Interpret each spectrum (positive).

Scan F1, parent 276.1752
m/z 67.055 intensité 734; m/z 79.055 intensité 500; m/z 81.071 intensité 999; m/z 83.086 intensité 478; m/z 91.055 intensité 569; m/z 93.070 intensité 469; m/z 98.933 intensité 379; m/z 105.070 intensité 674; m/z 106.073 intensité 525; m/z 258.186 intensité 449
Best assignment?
Best ion formula, uncertain: C20H22N+. RT = 410 s.
Possible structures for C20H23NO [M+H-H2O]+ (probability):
2,4-diphenyl-3-azabicyclo[3.3.1]nonan-9-ol, OC1C2CCCC1C(c1ccccc1)NC2c1ccccc1 10%
something else 90%
Assigned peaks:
m/z 67.055 C5H7+
m/z 79.055 C6H7+
m/z 81.071 C6H9+
m/z 83.086 C6H11+
m/z 91.055 C7H7+
m/z 93.070 C7H9+
m/z 105.070 C8H9+

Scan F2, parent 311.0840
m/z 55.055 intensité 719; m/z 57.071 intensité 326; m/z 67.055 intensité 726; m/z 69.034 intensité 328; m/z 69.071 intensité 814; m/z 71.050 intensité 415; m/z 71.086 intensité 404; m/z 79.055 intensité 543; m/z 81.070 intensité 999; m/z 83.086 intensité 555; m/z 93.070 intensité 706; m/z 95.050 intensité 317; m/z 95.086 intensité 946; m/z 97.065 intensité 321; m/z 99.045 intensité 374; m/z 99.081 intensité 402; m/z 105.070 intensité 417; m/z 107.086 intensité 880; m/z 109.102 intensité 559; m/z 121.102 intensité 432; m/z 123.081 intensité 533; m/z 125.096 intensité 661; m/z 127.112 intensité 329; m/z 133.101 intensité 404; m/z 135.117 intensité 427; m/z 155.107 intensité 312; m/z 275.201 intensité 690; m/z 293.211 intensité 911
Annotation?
By mass alone: 109.102 C8H13+, 107.086 C8H11+, 105.070 C8H9+, 95.086 C7H11+, 95.050 C6H7O+, 93.070 C7H9+, 83.086 C6H11+, 81.070 C6H9+, 79.055 C6H7+, 71.086 C5H11+, 71.050 C4H7O+, 69.071 C5H9+, 69.034 C4H5O+, 67.055 C5H7+, 57.071 C4H9+, 55.055 C4H7+. RT = 410 s

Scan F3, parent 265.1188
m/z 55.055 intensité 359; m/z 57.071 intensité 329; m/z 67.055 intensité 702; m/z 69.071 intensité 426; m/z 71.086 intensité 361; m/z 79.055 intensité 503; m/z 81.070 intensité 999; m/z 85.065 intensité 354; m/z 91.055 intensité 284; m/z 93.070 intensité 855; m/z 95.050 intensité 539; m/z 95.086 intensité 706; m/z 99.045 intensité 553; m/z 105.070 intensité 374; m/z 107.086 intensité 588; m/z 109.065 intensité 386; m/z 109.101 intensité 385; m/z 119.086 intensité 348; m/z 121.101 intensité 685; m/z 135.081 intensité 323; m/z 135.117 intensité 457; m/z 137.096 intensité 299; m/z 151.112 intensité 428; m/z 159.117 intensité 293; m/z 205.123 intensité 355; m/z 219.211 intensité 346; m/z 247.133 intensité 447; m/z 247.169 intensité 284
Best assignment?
Composition C13H17N2O4+; not identified further. This scan alone may not settle the call. RT = 410 s.
Assigned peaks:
m/z 55.055 C4H7+
m/z 57.071 C4H9+
m/z 67.055 C5H7+
m/z 69.071 C5H9+
m/z 71.086 C5H11+
m/z 79.055 C6H7+
m/z 81.070 C6H9+
m/z 85.065 C5H9O+
m/z 91.055 C7H7+
m/z 93.070 C7H9+
m/z 95.050 C6H7O+
m/z 95.086 C7H11+
m/z 99.045 C5H7O2+
m/z 105.070 C8H9+
m/z 107.086 C8H11+
m/z 109.065 C7H9O+
m/z 109.101 C8H13+
m/z 119.086 C9H11+
m/z 121.101 C9H13+
m/z 135.081 C9H11O+
m/z 135.117 C10H15+
m/z 137.096 C9H13O+
m/z 151.112 C10H15O+
m/z 159.117 C12H15+

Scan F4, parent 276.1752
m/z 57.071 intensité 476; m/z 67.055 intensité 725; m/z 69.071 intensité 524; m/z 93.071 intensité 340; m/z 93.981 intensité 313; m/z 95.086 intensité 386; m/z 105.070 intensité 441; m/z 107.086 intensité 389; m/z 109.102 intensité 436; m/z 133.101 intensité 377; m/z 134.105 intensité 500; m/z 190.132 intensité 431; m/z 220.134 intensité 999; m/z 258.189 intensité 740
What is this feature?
Best ion formula, uncertain: C20H22N+. This scan alone may not settle the call. RT = 410 s.
Assigned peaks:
m/z 57.071 C4H9+
m/z 67.055 C5H7+
m/z 69.071 C5H9+
m/z 93.071 C7H9+
m/z 95.086 C7H11+
m/z 105.070 C8H9+
m/z 107.086 C8H11+
m/z 109.102 C8H13+
m/z 133.101 C10H13+

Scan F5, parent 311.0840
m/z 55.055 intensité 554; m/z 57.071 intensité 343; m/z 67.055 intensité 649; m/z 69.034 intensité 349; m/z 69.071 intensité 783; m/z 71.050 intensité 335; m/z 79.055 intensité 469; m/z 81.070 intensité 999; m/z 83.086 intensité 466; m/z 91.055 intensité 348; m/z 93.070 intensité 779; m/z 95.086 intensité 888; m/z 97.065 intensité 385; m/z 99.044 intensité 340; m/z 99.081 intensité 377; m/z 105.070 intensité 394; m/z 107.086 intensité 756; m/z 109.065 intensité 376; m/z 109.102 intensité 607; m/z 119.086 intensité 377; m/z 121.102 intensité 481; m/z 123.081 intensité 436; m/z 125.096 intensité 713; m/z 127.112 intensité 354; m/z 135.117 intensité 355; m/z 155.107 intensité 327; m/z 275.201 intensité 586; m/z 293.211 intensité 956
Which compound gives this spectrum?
By mass alone: 119.086 C9H11+, 109.102 C8H13+, 107.086 C8H11+, 105.070 C8H9+, 95.086 C7H11+, 93.070 C7H9+, 91.055 C7H7+, 83.086 C6H11+, 81.070 C6H9+, 79.055 C6H7+, 71.050 C4H7O+, 69.071 C5H9+, 69.034 C4H5O+, 67.055 C5H7+, 57.071 C4H9+, 55.055 C4H7+. Possible markers: 91.055 (benzyl or tropylium). RT = 410 s

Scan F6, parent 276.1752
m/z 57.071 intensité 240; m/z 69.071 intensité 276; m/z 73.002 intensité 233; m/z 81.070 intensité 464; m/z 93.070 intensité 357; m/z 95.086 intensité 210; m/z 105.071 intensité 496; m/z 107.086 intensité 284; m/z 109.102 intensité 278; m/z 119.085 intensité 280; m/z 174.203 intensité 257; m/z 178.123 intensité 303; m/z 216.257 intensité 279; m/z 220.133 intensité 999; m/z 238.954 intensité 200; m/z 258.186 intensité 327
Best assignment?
Best ion formula, uncertain: C20H22N+. This scan alone may not settle the call. RT = 411 s.
Assigned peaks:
m/z 57.071 C4H9+
m/z 69.071 C5H9+
m/z 81.070 C6H9+
m/z 93.070 C7H9+
m/z 95.086 C7H11+
m/z 105.071 C8H9+
m/z 107.086 C8H11+
m/z 109.102 C8H13+
m/z 119.085 C9H11+

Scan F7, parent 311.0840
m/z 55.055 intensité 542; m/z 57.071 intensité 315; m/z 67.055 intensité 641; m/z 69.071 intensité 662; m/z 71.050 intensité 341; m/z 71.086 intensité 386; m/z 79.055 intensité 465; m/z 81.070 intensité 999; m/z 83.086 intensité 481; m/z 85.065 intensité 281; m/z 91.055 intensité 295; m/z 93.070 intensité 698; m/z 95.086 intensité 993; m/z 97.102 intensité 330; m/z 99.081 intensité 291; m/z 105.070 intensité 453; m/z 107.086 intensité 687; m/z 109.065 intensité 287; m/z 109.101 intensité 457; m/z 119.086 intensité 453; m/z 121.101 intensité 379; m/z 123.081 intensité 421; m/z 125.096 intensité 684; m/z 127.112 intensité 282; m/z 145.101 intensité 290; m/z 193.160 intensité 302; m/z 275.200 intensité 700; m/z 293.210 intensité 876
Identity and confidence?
By mass alone: 145.101 C11H13+, 119.086 C9H11+, 109.101 C8H13+, 107.086 C8H11+, 105.070 C8H9+, 97.102 C7H13+, 95.086 C7H11+, 93.070 C7H9+, 91.055 C7H7+, 85.065 C5H9O+, 83.086 C6H11+, 81.070 C6H9+, 79.055 C6H7+, 71.086 C5H11+, 71.050 C4H7O+, 69.071 C5H9+, 67.055 C5H7+, 57.071 C4H9+, 55.055 C4H7+. Possible markers: 91.055 (benzyl or tropylium). RT = 411 s

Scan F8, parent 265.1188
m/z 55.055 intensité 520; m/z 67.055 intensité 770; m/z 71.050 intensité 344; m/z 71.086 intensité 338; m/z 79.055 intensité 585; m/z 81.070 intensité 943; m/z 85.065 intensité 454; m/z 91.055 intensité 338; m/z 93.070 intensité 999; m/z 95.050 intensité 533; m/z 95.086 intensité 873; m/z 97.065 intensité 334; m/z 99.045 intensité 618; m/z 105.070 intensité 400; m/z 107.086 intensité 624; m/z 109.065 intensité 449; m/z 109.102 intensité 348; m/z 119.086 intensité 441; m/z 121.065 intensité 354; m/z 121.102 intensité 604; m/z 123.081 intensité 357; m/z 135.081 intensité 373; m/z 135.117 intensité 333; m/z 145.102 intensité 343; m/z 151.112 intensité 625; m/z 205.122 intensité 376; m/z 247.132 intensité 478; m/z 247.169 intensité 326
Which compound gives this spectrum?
Composition C13H17N2O4+; not identified further. This scan alone may not settle the call. RT = 411 s.
Assigned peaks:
m/z 55.055 C4H7+
m/z 67.055 C5H7+
m/z 71.050 C4H7O+
m/z 71.086 C5H11+
m/z 79.055 C6H7+
m/z 81.070 C6H9+
m/z 85.065 C5H9O+
m/z 91.055 C7H7+
m/z 93.070 C7H9+
m/z 95.050 C6H7O+
m/z 95.086 C7H11+
m/z 97.065 C6H9O+
m/z 99.045 C5H7O2+
m/z 105.070 C8H9+
m/z 107.086 C8H11+
m/z 109.065 C7H9O+
m/z 109.102 C8H13+
m/z 119.086 C9H11+
m/z 121.065 C8H9O+
m/z 121.102 C9H13+
m/z 135.081 C9H11O+
m/z 135.117 C10H15+
m/z 145.102 C11H13+
m/z 151.112 C10H15O+

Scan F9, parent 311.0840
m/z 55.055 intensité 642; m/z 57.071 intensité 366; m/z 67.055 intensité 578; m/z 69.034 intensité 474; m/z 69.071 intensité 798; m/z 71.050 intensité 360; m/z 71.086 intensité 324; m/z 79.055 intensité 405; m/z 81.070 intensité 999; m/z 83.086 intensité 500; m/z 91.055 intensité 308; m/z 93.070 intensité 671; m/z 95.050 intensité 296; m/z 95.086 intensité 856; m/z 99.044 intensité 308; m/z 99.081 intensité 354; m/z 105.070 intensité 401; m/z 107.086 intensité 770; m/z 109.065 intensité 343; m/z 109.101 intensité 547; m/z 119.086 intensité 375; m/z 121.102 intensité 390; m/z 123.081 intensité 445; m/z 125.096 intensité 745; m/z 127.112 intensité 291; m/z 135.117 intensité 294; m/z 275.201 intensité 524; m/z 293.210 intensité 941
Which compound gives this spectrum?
By mass alone: 119.086 C9H11+, 109.101 C8H13+, 107.086 C8H11+, 105.070 C8H9+, 95.086 C7H11+, 93.070 C7H9+, 91.055 C7H7+, 83.086 C6H11+, 81.070 C6H9+, 79.055 C6H7+, 71.086 C5H11+, 71.050 C4H7O+, 69.071 C5H9+, 69.034 C4H5O+, 67.055 C5H7+, 57.071 C4H9+, 55.055 C4H7+. Possible markers: 91.055 (benzyl or tropylium). RT = 412 s

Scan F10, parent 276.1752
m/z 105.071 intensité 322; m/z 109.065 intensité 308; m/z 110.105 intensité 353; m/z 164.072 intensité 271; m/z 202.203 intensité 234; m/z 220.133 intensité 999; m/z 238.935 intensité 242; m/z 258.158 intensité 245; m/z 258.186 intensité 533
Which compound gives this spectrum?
Composition C20H22N+; not identified further. This scan alone may not settle the call. RT = 412 s

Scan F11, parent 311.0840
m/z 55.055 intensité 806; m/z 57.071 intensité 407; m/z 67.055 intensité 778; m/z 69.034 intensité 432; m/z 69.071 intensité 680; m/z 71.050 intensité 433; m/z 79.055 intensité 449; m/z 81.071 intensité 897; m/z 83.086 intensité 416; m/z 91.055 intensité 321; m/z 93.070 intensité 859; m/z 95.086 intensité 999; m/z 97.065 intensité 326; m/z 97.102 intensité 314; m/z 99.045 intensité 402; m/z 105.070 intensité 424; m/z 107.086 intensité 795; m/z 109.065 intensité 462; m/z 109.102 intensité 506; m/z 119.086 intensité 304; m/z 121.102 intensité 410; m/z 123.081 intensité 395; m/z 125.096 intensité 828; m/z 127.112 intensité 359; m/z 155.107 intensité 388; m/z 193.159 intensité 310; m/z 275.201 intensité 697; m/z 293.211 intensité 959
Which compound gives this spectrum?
By mass alone: 119.086 C9H11+, 109.102 C8H13+, 107.086 C8H11+, 105.070 C8H9+, 97.102 C7H13+, 95.086 C7H11+, 93.070 C7H9+, 91.055 C7H7+, 83.086 C6H11+, 81.071 C6H9+, 79.055 C6H7+, 71.050 C4H7O+, 69.071 C5H9+, 69.034 C4H5O+, 67.055 C5H7+, 57.071 C4H9+, 55.055 C4H7+. Possible markers: 91.055 (benzyl or tropylium). RT = 412 s

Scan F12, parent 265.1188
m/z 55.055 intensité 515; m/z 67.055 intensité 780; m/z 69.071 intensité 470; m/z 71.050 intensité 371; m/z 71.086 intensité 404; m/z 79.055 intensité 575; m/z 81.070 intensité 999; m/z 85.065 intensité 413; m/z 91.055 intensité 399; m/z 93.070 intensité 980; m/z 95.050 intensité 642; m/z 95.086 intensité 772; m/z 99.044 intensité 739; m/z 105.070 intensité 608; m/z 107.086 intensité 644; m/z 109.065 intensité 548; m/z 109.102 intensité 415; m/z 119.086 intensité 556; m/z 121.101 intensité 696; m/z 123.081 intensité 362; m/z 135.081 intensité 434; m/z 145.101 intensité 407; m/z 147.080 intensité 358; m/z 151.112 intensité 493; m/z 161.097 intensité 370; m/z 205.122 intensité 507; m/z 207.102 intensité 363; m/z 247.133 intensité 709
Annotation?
Composition C13H17N2O4+; not identified further. This scan alone may not settle the call. RT = 413 s.
Assigned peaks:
m/z 55.055 C4H7+
m/z 67.055 C5H7+
m/z 69.071 C5H9+
m/z 71.050 C4H7O+
m/z 71.086 C5H11+
m/z 79.055 C6H7+
m/z 81.070 C6H9+
m/z 85.065 C5H9O+
m/z 91.055 C7H7+
m/z 93.070 C7H9+
m/z 95.050 C6H7O+
m/z 95.086 C7H11+
m/z 99.044 C5H7O2+
m/z 105.070 C8H9+
m/z 107.086 C8H11+
m/z 109.065 C7H9O+
m/z 109.102 C8H13+
m/z 119.086 C9H11+
m/z 121.101 C9H13+
m/z 135.081 C9H11O+
m/z 145.101 C11H13+
m/z 147.080 C10H11O+
m/z 151.112 C10H15O+
m/z 161.097 C11H13O+
m/z 207.102 C12H15O3+

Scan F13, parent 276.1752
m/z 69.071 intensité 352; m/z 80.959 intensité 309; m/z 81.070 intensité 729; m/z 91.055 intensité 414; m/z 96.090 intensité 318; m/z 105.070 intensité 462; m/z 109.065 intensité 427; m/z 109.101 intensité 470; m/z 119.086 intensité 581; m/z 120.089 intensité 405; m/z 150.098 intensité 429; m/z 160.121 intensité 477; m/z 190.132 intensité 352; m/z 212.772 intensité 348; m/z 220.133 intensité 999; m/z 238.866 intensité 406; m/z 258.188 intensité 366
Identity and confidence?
Composition C20H22N+; not identified further. This scan alone may not settle the call. RT = 413 s

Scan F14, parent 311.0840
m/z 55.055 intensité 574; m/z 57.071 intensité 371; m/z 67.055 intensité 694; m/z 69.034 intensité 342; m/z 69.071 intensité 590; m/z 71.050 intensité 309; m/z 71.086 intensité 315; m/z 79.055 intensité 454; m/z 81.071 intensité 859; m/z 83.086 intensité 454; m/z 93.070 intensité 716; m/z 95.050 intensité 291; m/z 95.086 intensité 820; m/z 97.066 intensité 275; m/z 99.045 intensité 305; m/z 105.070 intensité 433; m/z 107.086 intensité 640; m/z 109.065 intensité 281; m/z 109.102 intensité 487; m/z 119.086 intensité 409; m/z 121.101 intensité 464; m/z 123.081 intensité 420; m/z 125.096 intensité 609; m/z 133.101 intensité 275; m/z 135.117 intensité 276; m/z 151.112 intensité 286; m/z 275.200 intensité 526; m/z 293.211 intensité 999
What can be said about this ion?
By mass alone: 119.086 C9H11+, 109.102 C8H13+, 107.086 C8H11+, 105.070 C8H9+, 99.045 C5H7O2+, 97.066 C6H9O+, 95.086 C7H11+, 95.050 C6H7O+, 93.070 C7H9+, 83.086 C6H11+, 81.071 C6H9+, 79.055 C6H7+, 71.086 C5H11+, 71.050 C4H7O+, 69.071 C5H9+, 69.034 C4H5O+, 67.055 C5H7+, 57.071 C4H9+, 55.055 C4H7+. RT = 413 s

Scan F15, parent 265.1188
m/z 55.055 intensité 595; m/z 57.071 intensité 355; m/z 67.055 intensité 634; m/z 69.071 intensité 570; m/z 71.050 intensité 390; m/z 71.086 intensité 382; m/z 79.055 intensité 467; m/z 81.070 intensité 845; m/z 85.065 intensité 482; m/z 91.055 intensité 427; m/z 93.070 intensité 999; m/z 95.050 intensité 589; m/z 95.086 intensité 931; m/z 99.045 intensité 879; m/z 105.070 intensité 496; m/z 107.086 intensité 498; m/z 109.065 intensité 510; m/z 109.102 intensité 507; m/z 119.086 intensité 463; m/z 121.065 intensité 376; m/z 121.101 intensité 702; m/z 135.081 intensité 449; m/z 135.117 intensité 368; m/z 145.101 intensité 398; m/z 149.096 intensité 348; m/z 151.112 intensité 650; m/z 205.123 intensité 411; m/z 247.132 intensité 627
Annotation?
Composition C13H17N2O4+; not identified further. This scan alone may not settle the call. RT = 413 s.
Assigned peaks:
m/z 55.055 C4H7+
m/z 57.071 C4H9+
m/z 67.055 C5H7+
m/z 69.071 C5H9+
m/z 71.050 C4H7O+
m/z 71.086 C5H11+
m/z 79.055 C6H7+
m/z 81.070 C6H9+
m/z 85.065 C5H9O+
m/z 91.055 C7H7+
m/z 93.070 C7H9+
m/z 95.050 C6H7O+
m/z 95.086 C7H11+
m/z 99.045 C5H7O2+
m/z 105.070 C8H9+
m/z 107.086 C8H11+
m/z 109.065 C7H9O+
m/z 109.102 C8H13+
m/z 119.086 C9H11+
m/z 121.065 C8H9O+
m/z 121.101 C9H13+
m/z 135.081 C9H11O+
m/z 135.117 C10H15+
m/z 145.101 C11H13+
m/z 149.096 C10H13O+
m/z 151.112 C10H15O+

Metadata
Source given for the study: chemicals
Acquired on: Q Exactive Plus
Run details: setting: Metal surface; dose: 0.00005 uM; time: 40320 min; material: hydroxybupropion
Dataset: Swabbing Project Massive Documents data
Tags: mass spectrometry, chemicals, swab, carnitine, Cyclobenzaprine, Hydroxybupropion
